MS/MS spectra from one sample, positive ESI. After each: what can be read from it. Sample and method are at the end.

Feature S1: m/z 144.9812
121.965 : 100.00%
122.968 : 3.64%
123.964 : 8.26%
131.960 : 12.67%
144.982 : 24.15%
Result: Reads as inorganic or metal-containing ion. (p = 0.80). Retention time: 13.4 min.

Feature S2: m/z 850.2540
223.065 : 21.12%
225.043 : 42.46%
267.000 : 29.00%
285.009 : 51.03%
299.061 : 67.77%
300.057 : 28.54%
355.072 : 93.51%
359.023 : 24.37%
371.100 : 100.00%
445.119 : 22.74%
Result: Reads as siloxane background ion. (p = 0.95). Retention time: 13.4 min.

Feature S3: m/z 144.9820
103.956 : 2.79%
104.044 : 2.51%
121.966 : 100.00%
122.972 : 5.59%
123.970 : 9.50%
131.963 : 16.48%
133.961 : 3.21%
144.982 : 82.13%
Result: Reads as inorganic or metal-containing ion. (p = 0.80). Retention time: 13.4 min.

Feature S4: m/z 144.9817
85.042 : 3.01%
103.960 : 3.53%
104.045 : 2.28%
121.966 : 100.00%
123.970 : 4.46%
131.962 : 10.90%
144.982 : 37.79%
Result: Reads as inorganic or metal-containing ion. (p = 0.80). Retention time: 13.4 min.

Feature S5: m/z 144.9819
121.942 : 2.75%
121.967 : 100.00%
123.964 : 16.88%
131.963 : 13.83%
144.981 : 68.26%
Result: Reads as inorganic or metal-containing ion. (p = 0.80). Retention time: 13.4 min.

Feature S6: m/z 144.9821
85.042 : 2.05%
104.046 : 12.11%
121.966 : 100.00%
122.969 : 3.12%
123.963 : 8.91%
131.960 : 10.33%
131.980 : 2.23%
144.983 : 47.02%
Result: Reads as inorganic or metal-containing ion. (p = 0.80). Retention time: 13.4 min.

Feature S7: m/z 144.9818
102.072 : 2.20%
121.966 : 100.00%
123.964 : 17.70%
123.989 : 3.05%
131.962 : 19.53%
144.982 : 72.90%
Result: Reads as inorganic or metal-containing ion. (p = 0.80). Retention time: 13.4 min.

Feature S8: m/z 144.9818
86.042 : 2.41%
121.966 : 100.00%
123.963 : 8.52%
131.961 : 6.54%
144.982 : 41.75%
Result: Reads as inorganic or metal-containing ion. (p = 0.80). Retention time: 13.5 min.

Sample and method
Source: Citrus sinensis
Instrument: maXis 4G
This injection: material: leaf; extract: ethanol (100%)
Study: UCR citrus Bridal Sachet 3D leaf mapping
